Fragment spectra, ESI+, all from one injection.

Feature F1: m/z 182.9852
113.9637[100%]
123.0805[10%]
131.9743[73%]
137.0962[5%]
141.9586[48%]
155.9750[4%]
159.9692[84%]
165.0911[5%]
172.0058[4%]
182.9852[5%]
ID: Likely inorganic or metal-containing ion. A better scan would help confirm this. Estimated probability 0.78. Retention time: 95 s.

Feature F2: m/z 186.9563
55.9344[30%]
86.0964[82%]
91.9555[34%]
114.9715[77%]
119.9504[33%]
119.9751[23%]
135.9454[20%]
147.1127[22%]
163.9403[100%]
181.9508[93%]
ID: Likely inorganic or metal-containing ion. Estimated probability 0.80. Retention time: 95 s.

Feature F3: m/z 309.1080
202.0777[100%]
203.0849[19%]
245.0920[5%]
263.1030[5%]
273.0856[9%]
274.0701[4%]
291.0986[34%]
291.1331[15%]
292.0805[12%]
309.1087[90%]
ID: Ion formula probably C14H17N2O6+. This spectrum alone may not be enough to confirm it. Retention time: 96 s.

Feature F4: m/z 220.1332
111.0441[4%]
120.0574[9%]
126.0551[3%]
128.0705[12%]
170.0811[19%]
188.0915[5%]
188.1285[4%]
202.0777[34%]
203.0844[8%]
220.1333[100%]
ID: The ion is C13H18NO2+. A better scan would help confirm this. Retention time: 98 s.

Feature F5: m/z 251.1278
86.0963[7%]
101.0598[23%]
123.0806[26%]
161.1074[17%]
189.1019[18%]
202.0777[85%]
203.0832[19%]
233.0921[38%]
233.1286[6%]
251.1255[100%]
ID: Ion formula probably C14H19O4+. Retention time: 98 s.

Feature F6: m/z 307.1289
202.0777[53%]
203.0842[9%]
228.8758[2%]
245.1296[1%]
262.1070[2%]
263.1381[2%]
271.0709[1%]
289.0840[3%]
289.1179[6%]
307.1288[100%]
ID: Ion formula probably C15H19N2O5+. This spectrum alone may not be enough to confirm it. Retention time: 99 s.

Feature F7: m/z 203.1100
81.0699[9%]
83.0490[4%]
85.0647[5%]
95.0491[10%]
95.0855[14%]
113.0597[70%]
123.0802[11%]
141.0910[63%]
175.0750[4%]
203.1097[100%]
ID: Ion C10H19O2S+, likely [M]+ of C10H19O2S; structure open. Estimated probability 0.85. Retention time: 100 s.
Annotated peaks: 81.0699 C6H9+ loss of C4H10O2S; 83.0490 C5H7O+ loss of C5H12OS; 85.0647 C5H9O+ loss of C5H10OS; 95.0491 C6H7O+ loss of C4H12OS; 95.0855 C7H11+ loss of C3H8O2S; 113.0597 C6H9O2+ loss of C4H10S; 141.0910 C8H13O2+ loss of C2H6S; 203.1097 C10H19O2S+ precursor

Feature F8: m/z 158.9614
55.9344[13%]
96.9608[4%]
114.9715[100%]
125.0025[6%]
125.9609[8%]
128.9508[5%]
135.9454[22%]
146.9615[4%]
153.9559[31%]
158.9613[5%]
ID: Likely inorganic or metal-containing ion. Estimated probability 0.80. Retention time: 100 s.

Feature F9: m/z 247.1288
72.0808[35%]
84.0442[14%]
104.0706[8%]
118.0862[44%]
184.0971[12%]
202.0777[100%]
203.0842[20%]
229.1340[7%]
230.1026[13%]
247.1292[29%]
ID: The ion is C10H19N2O5+. This ion alone may not settle the call. Retention time: 100 s.

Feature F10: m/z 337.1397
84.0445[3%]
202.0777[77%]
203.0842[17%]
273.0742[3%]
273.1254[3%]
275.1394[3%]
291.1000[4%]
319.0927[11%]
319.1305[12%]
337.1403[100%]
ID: Ion formula probably C16H21N2O6+. This spectrum alone may not be enough to confirm it. Retention time: 101 s.

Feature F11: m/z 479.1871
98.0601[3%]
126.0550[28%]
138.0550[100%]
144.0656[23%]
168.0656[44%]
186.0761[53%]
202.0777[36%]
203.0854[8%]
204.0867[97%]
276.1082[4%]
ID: Likely (NAG)(NAM)-None, CC(=O)NC1C(OC2C(CO)OC(O)C(NC(C)=O)C2OC(C)C(=O)O)OC(CO)C(O)C1O or a close isomer (C19H32N2O13, [M+H-H2O]+). Estimated probability 0.81. Retention time: 101 s.
Chance of each structure: (NAG)(NAM)-None, CC(=O)NC1C(OC2C(CO)OC(O)C(NC(C)=O)C2OC(C)C(=O)O)OC(CO)C(O)C1O as [M+H-H2O]+ (48%); (NAG)(anNAM)-None, CC(=O)NC1C(OC2C3COC(O3)C(NC(C)=O)C2OC(C)C(=O)O)OC(CO)C(O)C1O as [M+H]+ (7%); beta-MurNAc-(1->4)-GlcpNAc, CC(=O)NC1C(O)OC(CO)C(OC2OC(CO)C(O)C(OC(C)C(=O)O)C2NC(C)=O)C1O as [M+H-H2O]+ (7%); CC(=O)NC1C(OC(=O)C(C)OC2C(O)C(CO)OC(O)C2NC(C)=O)OC(CO)C(O)C1O as [M+H-H2O]+ (3%); something else (35%)
Annotated peaks: 126.0550 C6H8NO2+; 138.0550 C7H8NO2+; 144.0656 C6H10NO3+; 168.0656 C8H10NO3+; 186.0761 C8H12NO4+; 204.0867 C8H14NO5+

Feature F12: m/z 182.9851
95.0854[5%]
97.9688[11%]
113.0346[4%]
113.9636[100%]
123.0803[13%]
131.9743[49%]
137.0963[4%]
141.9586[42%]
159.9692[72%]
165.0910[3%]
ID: Likely inorganic or metal-containing ion. Estimated probability 0.80. Retention time: 101 s.

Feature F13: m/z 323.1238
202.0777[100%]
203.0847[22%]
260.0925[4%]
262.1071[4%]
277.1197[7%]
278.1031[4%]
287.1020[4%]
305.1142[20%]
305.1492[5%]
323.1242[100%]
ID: Ion formula probably C15H19N2O6+. This spectrum alone may not be enough to confirm it. Retention time: 102 s.

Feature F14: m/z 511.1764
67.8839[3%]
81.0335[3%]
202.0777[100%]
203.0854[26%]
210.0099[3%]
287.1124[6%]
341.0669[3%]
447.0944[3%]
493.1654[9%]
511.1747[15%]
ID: Unknown. Retention time: 103 s.

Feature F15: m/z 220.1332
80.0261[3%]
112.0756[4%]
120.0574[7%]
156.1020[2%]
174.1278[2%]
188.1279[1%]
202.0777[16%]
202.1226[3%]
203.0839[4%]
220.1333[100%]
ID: Ion C13H18NO2+, likely [M+H]+ of C13H17NO2; structure open. Estimated probability 0.72. Retention time: 104 s.
Annotated peaks: 80.0261 C5H4O+•; 112.0756 C6H10NO+ loss of C7H8O; 120.0574 C8H8O+•; 156.1020 C8H14NO2+ loss of C5H4; 174.1278 C12H16N+ loss of CH2O2; 202.1226 C13H16NO+ loss of H2O; 220.1333 C13H18NO2+ precursor

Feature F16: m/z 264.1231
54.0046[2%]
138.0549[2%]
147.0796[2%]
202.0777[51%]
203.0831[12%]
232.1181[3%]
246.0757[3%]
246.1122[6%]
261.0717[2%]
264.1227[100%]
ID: The ion is C14H18NO4+. This ion alone may not settle the call. Retention time: 104 s.

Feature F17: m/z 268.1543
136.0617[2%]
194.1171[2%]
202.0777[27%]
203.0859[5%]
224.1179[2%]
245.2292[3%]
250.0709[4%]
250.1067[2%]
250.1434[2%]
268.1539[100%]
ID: Ion formula probably C14H22NO4+. This ion alone may not settle the call. Retention time: 104 s.

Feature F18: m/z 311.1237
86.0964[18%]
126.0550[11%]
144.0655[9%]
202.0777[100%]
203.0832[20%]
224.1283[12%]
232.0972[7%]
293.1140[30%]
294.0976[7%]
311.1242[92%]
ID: The ion is C14H19N2O6+. A better scan would help confirm this. Retention time: 105 s.

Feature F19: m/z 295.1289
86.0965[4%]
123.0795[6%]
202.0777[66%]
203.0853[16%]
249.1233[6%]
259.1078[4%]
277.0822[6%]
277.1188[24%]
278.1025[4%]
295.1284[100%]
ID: Ion formula probably C14H19N2O5+. This spectrum alone may not be enough to confirm it. Retention time: 105 s.

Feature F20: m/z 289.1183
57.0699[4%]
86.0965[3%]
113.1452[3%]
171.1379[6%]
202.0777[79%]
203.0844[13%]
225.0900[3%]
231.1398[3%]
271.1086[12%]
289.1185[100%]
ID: Neutral losses: H2O to 271.1086. By mass alone: 171.1379 C10H19O2+. Retention time: 105 s.

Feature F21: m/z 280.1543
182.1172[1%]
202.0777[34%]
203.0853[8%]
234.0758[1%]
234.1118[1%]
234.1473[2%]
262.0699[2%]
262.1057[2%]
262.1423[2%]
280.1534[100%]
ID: Ion formula probably C15H22NO4+. This spectrum alone may not be enough to confirm it. Retention time: 106 s.

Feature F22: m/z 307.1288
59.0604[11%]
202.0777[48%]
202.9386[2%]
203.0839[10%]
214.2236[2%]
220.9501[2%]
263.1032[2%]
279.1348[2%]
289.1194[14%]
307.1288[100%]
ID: Ion formula probably C15H19N2O5+. This spectrum alone may not be enough to confirm it. Retention time: 106 s.

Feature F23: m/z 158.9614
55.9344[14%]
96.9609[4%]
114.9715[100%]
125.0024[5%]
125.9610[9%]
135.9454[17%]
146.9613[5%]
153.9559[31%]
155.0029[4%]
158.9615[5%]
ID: Likely inorganic or metal-containing ion. Estimated probability 0.80. Retention time: 106 s.

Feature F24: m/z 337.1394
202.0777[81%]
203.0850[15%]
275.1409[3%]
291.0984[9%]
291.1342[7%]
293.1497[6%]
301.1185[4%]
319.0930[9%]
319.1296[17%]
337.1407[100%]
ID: Ion formula probably C16H21N2O6+. This spectrum alone may not be enough to confirm it. Retention time: 107 s.

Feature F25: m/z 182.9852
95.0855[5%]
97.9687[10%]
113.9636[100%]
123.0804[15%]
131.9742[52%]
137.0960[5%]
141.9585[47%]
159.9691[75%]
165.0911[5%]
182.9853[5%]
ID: Likely inorganic or metal-containing ion. A better scan would help confirm this. Estimated probability 0.78. Retention time: 107 s.

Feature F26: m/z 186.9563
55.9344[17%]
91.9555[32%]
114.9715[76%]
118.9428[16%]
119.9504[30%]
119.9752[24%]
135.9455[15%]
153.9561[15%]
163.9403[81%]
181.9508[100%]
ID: Likely inorganic or metal-containing ion. Estimated probability 0.80. Retention time: 107 s.

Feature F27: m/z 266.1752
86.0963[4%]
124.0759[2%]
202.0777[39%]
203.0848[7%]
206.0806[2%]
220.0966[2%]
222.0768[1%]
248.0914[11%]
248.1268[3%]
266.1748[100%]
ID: Ion formula probably C15H24NO3+. This spectrum alone may not be enough to confirm it. Retention time: 108 s.

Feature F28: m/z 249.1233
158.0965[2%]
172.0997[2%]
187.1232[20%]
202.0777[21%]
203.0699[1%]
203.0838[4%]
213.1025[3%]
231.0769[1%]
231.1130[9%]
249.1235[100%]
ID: Ion formula probably C13H17N2O3+. A better scan would help confirm this. Estimated probability 0.79. Retention time: 108 s.
Annotated peaks: 158.0965 C11H12N+ loss of C2H5NO3; 187.1232 C12H15N2+ loss of CH2O3; 213.1025 C13H13N2O+ loss of 2 H2O; 231.1130 C13H15N2O2+ loss of H2O; 249.1235 C13H17N2O3+ precursor

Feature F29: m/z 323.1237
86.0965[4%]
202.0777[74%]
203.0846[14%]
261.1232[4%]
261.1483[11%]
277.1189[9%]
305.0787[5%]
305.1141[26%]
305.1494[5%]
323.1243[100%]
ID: Ion formula probably C15H19N2O6+. This spectrum alone may not be enough to confirm it. Retention time: 109 s.

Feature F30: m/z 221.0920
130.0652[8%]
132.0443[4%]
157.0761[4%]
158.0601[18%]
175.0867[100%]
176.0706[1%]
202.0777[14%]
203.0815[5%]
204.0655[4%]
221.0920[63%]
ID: Tentatively Oxindolylalanine, NC(CC1C(=O)Nc2ccccc21)C(=O)O (C11H12N2O3, [M+H]+). Estimated probability 0.64. Retention time: 109 s.
Chance of each structure for C11H12N2O3 [M+H]+: Oxindolylalanine, NC(CC1C(=O)Nc2ccccc21)C(=O)O (64%); O=C(O)C1CC2c3ccccc3NOC2N1 (4%); 2-(3-amino-2-oxo-3,4-dihydro-1H-quinolin-4-yl)acetic acid, NC1C(=O)Nc2ccccc2C1CC(=O)O (4%); O=C(O)C1CC2(O)c3ccccc3NC2N1 (3%); something else (25%)
Annotated peaks: 130.0652 C9H8N+ loss of C2H5NO3; 132.0443 C8H6NO+ loss of C3H7NO2; 157.0761 C10H9N2+ loss of CH2O2 + H2O; 158.0601 C10H8NO+ loss of CH5NO2; 175.0867 C10H11N2O+ loss of CH2O2; 221.0920 C11H13N2O3+ precursor

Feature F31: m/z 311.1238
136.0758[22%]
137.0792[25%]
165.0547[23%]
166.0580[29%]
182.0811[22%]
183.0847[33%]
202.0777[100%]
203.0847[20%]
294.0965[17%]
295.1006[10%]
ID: The ion is C14H19N2O6+. Much of the strong signal is not assigned to this ion. Retention time: 110 s.

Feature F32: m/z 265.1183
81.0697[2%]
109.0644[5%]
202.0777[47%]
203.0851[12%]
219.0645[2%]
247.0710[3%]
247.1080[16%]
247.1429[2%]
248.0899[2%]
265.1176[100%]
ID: Ion formula probably C13H17N2O4+. This spectrum alone may not be enough to confirm it. Retention time: 110 s.

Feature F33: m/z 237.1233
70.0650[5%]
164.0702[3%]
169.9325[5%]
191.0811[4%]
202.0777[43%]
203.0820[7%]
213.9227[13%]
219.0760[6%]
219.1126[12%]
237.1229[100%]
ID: Ion C12H17N2O3+, likely [M+H]+ of C12H16N2O3; structure open. Retention time: 110 s.

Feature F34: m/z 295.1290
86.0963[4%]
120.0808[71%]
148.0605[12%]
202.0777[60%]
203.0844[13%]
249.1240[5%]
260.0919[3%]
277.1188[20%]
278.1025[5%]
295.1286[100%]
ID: Neutral losses: H2O to 277.1188. By mass alone: 148.0605 C5H10NO4+, 120.0808 C8H10N+, 86.0963 C5H12N+. Commonly read as 120.0808 (phenylalanine immonium), though other structures fit. Retention time: 111 s.

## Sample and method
Listed for the study as a whole: Synechococcus, environmental samples
MS platform: Orbitrap Exploris 480
Material: DOM extract with high algal extract (45 ug)
Method: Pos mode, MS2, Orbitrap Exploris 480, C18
Project: DOM Interlab Ring Trial LCMS - Lab 26
